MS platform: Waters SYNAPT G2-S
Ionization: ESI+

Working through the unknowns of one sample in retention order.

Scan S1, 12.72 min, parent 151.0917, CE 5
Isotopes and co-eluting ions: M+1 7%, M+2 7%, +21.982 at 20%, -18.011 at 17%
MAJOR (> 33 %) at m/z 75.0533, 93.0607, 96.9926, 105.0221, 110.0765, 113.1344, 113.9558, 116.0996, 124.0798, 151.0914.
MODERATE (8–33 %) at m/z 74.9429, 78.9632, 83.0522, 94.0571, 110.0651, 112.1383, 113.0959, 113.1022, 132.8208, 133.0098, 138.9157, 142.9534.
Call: Mass differences fit HCN to 124.0798. Formula: undetermined. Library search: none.

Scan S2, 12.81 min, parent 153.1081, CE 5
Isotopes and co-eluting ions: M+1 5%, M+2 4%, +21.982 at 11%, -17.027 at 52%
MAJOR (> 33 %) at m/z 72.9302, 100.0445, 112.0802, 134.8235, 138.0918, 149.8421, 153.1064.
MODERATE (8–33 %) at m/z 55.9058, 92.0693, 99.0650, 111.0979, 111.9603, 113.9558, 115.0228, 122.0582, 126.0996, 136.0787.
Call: Mass differences fit C2H2O to 111.0979. Formula: undetermined. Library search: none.

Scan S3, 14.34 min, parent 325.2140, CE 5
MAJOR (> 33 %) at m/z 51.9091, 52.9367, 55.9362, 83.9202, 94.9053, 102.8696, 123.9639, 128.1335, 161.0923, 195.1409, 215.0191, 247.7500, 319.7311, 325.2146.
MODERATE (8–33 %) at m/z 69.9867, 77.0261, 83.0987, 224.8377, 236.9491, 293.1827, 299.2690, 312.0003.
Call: Formula: undetermined. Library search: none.
